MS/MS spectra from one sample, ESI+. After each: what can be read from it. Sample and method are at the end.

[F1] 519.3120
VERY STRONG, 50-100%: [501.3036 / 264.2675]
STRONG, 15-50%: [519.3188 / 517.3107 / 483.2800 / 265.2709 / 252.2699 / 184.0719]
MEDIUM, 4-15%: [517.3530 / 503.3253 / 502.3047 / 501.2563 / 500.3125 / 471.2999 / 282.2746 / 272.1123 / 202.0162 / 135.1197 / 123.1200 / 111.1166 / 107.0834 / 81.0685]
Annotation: Neutral losses: H2O to 501.3036. By mass alone: 111.1166 C8H15+. No confident formula. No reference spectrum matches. tR 6.8 min.

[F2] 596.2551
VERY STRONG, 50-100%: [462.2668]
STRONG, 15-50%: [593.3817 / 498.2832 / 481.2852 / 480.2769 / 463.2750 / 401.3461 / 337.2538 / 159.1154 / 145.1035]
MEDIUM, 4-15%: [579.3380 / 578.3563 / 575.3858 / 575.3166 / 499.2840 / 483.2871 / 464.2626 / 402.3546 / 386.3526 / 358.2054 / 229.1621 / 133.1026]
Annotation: Ion C26H46NO10S2+, likely [M+H]+ of C26H45NO10S2; structure open. Likely class: Steroids and steroid derivatives. tR 6.8 min.
Ranked candidates for C26H45NO10S2 [M+H]+: 3-Sulfocholyltaurine, CC(CCC(=O)NCCS(=O)(=O)O)C1CCC2C3C(O)CC4CC(OS(=O)(=O)O)CCC4(C)C3CC(O)C12C 20%; CC(CCC(=O)NCCS(=O)(=O)O)C1CCC2C3C(OS(=O)(=O)O)CC4CC(O)CCC4(C)C3CC(O)C12C 6%; CC(CCC(=O)NCCS(=O)(=O)O)C1CCC2C3C(OS(=O)(=O)O)C(O)C4CC(O)CCC4(C)C3CCC12C 3%; not listed 71%

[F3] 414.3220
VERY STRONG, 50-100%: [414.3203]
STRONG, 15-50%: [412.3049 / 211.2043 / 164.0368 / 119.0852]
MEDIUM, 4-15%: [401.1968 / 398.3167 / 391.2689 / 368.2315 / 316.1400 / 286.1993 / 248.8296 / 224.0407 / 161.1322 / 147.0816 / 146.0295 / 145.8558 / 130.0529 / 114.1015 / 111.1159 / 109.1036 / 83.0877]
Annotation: Tentative composition C23H44NO5+. tR 6.8 min.

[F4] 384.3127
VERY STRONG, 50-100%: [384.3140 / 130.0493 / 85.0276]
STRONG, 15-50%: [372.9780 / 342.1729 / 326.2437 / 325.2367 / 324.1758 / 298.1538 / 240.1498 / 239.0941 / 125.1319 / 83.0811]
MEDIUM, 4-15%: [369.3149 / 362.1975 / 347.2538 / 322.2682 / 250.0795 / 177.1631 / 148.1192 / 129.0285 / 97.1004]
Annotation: By mass alone: 130.0493 C5H8NO3+, 125.1319 C9H17+, 97.1004 C7H13+, 85.0276 C4H5O2+. No confident formula. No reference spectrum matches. tR 6.8 min.

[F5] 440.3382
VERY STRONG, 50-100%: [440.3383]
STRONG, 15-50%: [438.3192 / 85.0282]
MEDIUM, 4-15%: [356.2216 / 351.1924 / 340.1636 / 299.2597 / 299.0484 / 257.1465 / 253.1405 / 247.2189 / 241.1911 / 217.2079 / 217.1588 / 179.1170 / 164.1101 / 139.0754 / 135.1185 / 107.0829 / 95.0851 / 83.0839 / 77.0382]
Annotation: Tentative composition C25H46NO5+. tR 6.8 min.

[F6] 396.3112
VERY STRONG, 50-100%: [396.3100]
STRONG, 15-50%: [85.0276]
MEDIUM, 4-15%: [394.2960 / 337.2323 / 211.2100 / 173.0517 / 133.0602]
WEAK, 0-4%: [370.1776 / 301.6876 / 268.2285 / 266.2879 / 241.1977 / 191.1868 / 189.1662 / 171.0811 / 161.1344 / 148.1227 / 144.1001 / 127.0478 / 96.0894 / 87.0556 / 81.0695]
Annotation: Assigned ions: 268.2285 C16H30NO2+, 171.0811 C12H11O+, 85.0276 C4H5O2+, 81.0695 C6H9+. Tentative composition C23H42NO4+. tR 6.8 min.

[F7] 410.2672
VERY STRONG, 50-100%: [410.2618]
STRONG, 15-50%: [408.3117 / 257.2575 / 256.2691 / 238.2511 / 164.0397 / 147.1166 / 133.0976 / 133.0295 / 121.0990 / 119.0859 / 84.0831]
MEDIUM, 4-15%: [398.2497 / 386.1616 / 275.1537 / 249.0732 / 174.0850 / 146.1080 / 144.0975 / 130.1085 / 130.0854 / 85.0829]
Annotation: By mass alone: 147.1166 C11H15+, 119.0859 C9H11+. No confident formula. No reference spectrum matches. tR 6.8 min.

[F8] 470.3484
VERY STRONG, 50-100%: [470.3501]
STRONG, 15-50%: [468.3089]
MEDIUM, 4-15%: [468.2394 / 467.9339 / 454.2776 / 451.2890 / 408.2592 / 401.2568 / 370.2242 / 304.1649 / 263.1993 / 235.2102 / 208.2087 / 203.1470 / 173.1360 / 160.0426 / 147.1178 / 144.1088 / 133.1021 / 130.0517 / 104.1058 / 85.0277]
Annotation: Tentative composition C26H48NO6+. tR 6.8 min.

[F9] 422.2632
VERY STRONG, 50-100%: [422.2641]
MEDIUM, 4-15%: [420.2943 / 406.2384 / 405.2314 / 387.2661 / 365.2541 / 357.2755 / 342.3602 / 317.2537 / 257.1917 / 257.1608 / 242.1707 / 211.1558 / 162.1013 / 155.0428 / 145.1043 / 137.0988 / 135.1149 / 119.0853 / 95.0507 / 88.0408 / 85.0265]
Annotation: Composition C20H37N3NaO5+; not identified further. Another ion of the same compound would help confirm this. tR 6.8 min.

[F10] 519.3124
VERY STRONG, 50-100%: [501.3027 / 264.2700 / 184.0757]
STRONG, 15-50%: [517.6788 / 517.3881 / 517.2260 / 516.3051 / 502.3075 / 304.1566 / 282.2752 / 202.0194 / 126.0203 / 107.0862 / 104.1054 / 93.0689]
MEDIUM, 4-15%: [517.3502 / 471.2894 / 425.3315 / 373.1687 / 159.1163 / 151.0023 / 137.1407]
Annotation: Neutral losses: H2O to 501.3027. By mass alone: 159.1163 C12H15+, 107.0862 C8H11+, 93.0689 C7H9+. No confident formula. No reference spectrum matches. tR 6.8 min.

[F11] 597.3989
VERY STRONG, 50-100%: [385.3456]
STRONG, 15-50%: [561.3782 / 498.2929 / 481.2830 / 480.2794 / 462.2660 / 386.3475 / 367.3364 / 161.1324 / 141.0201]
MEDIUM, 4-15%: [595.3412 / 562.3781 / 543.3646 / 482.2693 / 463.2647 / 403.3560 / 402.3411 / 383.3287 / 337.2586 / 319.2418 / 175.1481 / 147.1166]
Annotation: Neutral losses: 2 H2O to 561.3782. Ion C33H57O9+, likely [M+H]+ of C33H56O9; structure open. Likely class: Steroids and steroid derivatives. tR 6.9 min.

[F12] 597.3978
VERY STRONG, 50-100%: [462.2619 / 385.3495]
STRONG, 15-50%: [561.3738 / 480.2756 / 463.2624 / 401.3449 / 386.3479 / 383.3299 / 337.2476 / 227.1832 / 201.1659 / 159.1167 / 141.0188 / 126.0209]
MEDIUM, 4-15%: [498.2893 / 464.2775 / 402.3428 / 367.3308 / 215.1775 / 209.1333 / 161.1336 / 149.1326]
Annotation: Tentative composition C33H57O9+. This scan alone may not settle the call. tR 6.9 min.

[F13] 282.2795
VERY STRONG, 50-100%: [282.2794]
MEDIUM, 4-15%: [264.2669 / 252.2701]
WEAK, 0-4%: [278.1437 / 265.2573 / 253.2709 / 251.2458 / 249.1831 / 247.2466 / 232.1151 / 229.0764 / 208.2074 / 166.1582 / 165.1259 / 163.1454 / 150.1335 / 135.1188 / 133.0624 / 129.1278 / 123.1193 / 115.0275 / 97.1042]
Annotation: Composition C18H36NO+; not identified further. tR 6.9 min.

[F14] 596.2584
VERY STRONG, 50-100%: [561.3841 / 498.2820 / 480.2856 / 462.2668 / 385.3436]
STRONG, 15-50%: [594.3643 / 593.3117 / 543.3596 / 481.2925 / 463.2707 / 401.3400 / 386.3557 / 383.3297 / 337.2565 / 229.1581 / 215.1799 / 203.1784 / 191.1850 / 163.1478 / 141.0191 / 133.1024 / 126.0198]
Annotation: Tentative composition C26H46NO10S2+. This scan alone may not settle the call. tR 6.9 min.

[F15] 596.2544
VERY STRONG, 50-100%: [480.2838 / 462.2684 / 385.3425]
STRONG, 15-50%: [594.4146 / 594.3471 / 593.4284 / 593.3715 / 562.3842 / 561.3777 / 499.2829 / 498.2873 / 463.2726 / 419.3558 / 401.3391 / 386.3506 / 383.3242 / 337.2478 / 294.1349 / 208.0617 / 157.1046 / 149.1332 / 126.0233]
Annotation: Tentative composition C26H46NO10S2+. tR 7.0 min.

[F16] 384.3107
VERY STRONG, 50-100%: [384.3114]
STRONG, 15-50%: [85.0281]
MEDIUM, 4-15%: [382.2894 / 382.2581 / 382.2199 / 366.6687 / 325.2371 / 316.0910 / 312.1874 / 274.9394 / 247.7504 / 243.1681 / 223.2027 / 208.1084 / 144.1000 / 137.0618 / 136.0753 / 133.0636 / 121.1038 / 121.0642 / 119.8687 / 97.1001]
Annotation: Neutral losses: C3H9N to 325.2371. Tentative composition C22H42NO4+. tR 7.0 min.

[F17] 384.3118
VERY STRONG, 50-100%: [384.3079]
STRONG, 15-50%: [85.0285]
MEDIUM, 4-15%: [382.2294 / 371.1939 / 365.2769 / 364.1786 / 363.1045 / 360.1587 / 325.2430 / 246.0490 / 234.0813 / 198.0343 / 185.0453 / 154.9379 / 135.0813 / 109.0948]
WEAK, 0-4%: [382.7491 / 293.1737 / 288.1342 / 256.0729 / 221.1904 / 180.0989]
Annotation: By mass alone: 135.0813 C9H11O+, 85.0285 C4H5O2+. No confident formula. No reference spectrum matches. tR 7.0 min.

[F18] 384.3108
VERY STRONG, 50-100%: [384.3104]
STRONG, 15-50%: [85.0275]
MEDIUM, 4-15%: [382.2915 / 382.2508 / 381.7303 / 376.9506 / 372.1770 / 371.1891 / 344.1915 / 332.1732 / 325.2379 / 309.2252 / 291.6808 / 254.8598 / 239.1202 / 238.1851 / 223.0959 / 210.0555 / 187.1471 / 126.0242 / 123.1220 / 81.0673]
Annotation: Neutral losses: C3H9N to 325.2379. Peaks explained: 325.2379 C19H33O4+, 187.1471 C14H19+, 85.0275 C4H5O2+. Tentative composition C22H42NO4+. tR 7.0 min.

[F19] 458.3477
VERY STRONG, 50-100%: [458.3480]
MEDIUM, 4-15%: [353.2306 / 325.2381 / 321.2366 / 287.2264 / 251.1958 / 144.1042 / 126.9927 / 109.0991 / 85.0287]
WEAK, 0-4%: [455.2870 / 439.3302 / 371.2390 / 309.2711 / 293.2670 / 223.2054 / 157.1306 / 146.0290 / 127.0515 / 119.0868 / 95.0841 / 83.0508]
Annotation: A weak lead: CAR 18:1;O2, C25H47NO6, [M+H]+. tR 7.1 min.

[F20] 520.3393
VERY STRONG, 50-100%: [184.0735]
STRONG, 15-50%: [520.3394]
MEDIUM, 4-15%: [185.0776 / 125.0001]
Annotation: Likely the lipid LPC 18:2 (C26H50NO7P, [M+H]+). tR 7.1 min.

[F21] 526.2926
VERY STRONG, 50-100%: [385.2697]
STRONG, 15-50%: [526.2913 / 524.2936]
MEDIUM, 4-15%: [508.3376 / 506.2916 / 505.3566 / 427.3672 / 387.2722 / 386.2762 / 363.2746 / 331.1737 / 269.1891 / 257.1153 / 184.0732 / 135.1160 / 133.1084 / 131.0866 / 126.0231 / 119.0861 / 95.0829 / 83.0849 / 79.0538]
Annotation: Assigned ions: 184.0732 C5H15NO4P+, 135.1160 C10H15+. Composition C27H45NO7P+; not identified further. tR 7.1 min.

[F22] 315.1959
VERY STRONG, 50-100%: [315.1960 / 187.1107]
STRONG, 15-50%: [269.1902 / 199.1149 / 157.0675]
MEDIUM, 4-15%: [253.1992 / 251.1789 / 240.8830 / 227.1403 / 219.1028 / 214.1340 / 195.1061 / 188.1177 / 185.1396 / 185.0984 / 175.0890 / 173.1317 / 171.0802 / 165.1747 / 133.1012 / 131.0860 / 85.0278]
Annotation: Neutral losses: CH2O2 to 269.1902, CH2O2 + H2O to 251.1789. Tentatively CC(C)c1ccc2c(c1)C(=O)CC1C(C)(C(=O)O)CCCC21C or a related isomer (C20H26O3, [M+H]+). tR 7.1 min.
Ranked candidates for C20H26O3 [M+H]+: CC(C)c1ccc2c(c1)C(=O)CC1C(C)(C(=O)O)CCCC21C 33%; CC(C)c1ccc2c(c1)C(=O)CC1C(C)(OC=O)CCCC21C 10%; CC(C)c1ccc2c(c1)C(=O)CC1C(C)(C)CCCC21C(=O)O 4%; not listed 53%

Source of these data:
Species: Mus musculus
MS platform: maXis
Preparation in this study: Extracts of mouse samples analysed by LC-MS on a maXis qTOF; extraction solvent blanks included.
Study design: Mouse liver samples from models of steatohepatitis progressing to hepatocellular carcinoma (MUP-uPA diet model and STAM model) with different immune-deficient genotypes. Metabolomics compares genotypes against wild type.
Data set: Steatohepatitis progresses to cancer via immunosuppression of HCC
Tags: HCC, NAFLD, NASH
